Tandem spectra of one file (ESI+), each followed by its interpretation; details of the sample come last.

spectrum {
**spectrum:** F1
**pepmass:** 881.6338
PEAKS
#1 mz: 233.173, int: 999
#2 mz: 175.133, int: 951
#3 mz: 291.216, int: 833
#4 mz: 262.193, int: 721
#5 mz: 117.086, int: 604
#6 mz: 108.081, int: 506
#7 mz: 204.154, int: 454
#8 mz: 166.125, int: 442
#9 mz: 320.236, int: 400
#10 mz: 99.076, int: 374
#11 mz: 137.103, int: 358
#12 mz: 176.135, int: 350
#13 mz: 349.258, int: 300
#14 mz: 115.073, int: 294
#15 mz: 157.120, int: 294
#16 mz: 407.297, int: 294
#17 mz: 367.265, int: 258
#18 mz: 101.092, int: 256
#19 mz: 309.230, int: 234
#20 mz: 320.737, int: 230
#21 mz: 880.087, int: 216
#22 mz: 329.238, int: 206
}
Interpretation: By mass alone: 108.081 C7H10N+. tR 6.7 min.

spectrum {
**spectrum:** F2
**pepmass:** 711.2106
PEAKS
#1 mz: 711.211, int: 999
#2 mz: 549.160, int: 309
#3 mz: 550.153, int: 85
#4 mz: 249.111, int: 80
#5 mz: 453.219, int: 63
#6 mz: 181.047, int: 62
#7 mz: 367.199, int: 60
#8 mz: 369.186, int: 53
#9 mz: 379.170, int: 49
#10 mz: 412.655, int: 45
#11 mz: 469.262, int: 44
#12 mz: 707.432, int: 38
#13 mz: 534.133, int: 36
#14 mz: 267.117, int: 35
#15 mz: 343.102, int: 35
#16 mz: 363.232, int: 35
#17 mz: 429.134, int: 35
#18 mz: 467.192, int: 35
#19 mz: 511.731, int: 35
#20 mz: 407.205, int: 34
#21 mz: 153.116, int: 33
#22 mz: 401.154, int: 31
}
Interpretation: Formula candidates: C25H44O21P+ (83% of fragment height). Mass differences fit C6H10O5 to 549.160. tR 2.6 min.

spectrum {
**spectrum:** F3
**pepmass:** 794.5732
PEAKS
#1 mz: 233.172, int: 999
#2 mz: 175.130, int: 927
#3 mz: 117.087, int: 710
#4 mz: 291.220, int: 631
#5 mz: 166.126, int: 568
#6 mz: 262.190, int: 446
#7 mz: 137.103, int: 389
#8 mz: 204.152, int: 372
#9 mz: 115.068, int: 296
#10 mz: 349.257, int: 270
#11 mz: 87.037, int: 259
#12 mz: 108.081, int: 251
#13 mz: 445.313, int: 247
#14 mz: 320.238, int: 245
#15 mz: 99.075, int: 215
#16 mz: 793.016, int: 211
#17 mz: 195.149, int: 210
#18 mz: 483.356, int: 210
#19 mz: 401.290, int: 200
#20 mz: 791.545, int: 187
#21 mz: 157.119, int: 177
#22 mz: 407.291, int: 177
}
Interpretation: Ion formula probably C43H82NNaO8P+. Another ion of the same compound would help confirm this. tR 6.2 min.
Peak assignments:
320.238 C23H30N+
233.172 C12H25O4+
175.130 C9H19O3+
108.081 C7H10N+

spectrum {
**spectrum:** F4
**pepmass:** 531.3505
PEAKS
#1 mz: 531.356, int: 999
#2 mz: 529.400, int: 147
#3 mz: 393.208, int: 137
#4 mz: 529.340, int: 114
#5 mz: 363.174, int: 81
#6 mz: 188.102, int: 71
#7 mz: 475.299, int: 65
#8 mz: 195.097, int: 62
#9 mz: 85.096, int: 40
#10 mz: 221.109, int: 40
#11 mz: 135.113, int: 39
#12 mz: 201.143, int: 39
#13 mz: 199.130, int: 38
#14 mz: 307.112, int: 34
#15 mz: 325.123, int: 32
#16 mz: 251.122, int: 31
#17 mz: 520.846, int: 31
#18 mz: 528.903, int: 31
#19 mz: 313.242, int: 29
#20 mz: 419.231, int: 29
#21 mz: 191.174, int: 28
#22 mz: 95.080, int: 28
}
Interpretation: No confident match or formula. tR 5.6 min.

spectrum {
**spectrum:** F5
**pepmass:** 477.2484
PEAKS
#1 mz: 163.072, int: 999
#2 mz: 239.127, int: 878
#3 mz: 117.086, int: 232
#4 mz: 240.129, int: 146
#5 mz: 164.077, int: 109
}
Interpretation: Ion formula probably C26H37O8+. A better scan would help confirm this. Some main peaks are unassigned, so the spectrum may be mixed. tR 3.4 min.

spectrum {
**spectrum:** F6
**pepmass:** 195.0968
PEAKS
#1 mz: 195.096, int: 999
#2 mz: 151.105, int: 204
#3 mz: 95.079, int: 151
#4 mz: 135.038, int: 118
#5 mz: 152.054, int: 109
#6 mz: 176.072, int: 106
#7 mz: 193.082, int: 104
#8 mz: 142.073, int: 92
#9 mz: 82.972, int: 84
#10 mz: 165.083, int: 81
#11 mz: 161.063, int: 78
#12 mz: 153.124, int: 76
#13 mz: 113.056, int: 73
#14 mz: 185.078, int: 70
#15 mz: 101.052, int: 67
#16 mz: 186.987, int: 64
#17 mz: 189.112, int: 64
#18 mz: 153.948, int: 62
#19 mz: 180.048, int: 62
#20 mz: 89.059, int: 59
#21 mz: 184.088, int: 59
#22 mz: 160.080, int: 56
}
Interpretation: Mass differences fit CO2 to 151.105. By mass alone: 151.105 C5H15N2O3+, 89.059 C4H9O2+. tR 3.2 min.

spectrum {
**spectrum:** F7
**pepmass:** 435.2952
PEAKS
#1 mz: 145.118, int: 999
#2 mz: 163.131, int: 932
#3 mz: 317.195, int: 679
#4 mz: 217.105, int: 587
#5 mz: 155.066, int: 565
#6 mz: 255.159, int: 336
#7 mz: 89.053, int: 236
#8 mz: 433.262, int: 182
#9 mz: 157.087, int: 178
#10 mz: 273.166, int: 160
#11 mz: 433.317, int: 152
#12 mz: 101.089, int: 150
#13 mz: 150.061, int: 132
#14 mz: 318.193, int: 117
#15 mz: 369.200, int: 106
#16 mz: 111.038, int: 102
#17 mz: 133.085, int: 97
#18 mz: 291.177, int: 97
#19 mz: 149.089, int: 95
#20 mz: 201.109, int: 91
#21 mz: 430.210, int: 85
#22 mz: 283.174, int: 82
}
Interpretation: Ion formula probably C22H43O8+. A better scan would help confirm this. tR 4.5 min.

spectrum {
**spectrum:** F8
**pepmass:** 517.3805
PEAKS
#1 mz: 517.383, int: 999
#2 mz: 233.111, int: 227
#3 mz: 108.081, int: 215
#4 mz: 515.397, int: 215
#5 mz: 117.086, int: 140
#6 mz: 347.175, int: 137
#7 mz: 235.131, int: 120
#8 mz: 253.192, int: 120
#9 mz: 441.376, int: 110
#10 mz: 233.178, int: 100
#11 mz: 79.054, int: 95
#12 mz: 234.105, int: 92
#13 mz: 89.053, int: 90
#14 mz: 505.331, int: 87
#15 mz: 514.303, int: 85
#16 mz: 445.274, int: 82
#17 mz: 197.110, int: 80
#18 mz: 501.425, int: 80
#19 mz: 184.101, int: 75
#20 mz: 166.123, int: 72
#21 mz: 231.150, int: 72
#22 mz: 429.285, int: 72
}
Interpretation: By mass alone: 166.123 C10H16NO+, 108.081 C7H10N+. tR 6.2 min.

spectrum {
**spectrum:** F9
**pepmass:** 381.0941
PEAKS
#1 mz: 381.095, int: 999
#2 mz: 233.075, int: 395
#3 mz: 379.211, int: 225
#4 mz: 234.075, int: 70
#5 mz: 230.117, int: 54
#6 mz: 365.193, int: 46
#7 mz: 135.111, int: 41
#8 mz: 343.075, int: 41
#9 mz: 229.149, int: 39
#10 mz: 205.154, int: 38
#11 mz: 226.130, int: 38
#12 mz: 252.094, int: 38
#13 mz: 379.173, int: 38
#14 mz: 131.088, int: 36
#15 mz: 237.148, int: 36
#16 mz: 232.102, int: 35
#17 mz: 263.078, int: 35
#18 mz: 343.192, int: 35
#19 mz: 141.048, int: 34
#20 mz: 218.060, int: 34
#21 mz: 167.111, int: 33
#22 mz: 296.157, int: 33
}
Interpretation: By mass alone: 135.111 C5H15N2O2+. tR 3.6 min.

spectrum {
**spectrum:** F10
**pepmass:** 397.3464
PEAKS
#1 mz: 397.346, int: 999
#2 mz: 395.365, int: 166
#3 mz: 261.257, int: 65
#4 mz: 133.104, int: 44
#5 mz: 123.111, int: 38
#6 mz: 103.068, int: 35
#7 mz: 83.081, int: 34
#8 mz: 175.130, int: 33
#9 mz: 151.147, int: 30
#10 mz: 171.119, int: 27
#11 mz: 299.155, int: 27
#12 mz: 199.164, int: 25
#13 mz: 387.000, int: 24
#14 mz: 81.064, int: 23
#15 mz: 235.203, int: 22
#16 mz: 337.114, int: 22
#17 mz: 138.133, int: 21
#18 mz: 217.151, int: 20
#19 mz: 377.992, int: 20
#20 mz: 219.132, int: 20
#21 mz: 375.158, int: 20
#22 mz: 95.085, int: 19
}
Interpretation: Ion formula probably C28H45O+. A better scan would help confirm this. tR 6.7 min.

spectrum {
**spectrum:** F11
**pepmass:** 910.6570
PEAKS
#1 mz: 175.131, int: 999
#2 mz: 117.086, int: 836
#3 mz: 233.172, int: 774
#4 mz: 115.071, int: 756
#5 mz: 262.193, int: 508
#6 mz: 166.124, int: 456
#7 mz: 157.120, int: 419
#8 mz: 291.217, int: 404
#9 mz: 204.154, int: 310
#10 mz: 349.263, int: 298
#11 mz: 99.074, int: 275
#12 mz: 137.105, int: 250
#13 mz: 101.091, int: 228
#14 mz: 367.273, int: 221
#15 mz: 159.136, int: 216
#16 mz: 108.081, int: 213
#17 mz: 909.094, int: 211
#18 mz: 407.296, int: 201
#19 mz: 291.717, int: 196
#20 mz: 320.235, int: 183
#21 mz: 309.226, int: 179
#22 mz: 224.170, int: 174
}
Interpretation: By mass alone: 166.124 C10H16NO+, 108.081 C7H10N+. tR 6.9 min.

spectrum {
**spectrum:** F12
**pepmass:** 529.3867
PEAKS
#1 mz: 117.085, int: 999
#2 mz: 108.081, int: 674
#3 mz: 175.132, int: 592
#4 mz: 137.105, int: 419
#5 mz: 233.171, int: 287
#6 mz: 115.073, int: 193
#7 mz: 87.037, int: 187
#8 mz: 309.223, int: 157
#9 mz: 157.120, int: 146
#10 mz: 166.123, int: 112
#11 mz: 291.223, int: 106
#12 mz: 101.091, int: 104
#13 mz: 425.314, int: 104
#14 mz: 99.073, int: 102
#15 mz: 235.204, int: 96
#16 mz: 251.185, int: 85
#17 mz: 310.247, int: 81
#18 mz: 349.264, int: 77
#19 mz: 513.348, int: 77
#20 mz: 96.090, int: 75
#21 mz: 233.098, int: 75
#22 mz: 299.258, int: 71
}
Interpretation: Ion formula probably C33H53O5+. Another ion of the same compound would help confirm this. Some main peaks are unassigned, so the spectrum may be mixed. tR 6.4 min.

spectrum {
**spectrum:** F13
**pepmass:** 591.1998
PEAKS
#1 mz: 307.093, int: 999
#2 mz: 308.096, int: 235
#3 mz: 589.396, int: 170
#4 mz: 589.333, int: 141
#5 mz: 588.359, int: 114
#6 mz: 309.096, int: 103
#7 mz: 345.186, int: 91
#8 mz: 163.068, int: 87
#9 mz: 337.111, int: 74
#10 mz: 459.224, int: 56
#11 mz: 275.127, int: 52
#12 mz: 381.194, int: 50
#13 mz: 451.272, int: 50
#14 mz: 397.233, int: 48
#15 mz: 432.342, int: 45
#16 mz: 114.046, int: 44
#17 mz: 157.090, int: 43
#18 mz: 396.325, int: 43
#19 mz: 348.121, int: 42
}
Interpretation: Ion formula C34H32NaO8+; adduct and structure open. A better scan would help confirm this. tR 4.4 min.
Peak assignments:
459.224 C31H32NaO2+

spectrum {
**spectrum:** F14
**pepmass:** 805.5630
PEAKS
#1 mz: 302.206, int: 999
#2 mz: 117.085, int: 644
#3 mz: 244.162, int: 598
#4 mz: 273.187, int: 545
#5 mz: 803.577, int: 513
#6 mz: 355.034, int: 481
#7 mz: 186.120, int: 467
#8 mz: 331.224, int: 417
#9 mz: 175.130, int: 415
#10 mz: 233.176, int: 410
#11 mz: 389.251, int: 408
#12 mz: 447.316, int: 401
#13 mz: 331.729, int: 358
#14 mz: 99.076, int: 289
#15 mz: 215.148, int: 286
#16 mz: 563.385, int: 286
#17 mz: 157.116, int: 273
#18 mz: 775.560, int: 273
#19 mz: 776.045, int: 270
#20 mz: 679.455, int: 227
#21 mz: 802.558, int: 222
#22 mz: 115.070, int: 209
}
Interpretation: Ion formula probably C46H79NO8P+. What was isolated is the M+1 isotope of that ion. tR 6.2 min.

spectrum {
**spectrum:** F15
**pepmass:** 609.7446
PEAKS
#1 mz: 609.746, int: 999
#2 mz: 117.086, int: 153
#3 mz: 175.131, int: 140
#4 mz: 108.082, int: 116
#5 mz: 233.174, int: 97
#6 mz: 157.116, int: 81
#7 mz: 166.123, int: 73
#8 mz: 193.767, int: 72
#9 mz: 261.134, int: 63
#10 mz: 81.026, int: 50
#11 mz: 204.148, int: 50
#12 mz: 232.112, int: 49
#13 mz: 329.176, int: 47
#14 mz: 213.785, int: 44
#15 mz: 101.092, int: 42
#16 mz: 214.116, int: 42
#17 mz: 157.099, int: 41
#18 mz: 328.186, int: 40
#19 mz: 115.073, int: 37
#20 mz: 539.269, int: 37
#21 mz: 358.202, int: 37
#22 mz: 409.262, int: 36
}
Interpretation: By mass alone: 166.123 C10H16NO+, 108.082 C7H10N+. tR 6.9 min.

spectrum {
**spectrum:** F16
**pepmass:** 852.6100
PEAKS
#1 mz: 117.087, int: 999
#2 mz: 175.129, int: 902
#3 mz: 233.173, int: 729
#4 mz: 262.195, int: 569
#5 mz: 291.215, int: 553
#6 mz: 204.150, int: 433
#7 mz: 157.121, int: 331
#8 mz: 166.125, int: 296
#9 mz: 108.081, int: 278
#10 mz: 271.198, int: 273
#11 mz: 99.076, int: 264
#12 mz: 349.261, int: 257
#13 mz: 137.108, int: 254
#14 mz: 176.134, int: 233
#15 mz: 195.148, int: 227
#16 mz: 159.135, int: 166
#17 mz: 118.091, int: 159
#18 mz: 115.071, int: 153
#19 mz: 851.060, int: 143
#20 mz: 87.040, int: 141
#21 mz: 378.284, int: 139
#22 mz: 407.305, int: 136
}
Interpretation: By mass alone: 137.108 C8H13N2+, 108.081 C7H10N+. tR 6.5 min.

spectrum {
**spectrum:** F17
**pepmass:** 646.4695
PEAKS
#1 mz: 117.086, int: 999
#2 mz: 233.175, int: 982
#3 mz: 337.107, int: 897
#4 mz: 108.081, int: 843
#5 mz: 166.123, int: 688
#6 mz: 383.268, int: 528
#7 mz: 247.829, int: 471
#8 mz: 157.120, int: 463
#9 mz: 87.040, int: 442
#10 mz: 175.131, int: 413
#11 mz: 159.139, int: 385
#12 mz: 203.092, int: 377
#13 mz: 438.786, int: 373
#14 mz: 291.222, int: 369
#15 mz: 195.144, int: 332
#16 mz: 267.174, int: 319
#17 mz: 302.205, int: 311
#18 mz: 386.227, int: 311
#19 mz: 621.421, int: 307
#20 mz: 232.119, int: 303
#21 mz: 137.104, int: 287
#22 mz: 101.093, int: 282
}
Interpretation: By mass alone: 108.081 C7H10N+. tR 7.4 min.

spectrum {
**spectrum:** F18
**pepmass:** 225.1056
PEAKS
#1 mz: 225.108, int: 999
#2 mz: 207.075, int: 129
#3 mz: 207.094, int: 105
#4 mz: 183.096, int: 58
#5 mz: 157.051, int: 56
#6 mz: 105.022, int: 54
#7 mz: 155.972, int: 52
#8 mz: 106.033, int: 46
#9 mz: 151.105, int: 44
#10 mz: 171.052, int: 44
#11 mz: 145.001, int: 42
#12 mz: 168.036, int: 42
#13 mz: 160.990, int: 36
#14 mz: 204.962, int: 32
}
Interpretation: Mass differences fit H2O to 207.094, C2H2O3 to 151.105. tR 1.8 min.

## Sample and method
Species: Homo sapiens
Instrument: maXis
Study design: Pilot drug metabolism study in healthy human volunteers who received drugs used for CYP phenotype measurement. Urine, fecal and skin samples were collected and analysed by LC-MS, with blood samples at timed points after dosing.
Clinical group: healthy
Material: skin
Project: DrugMetabolism
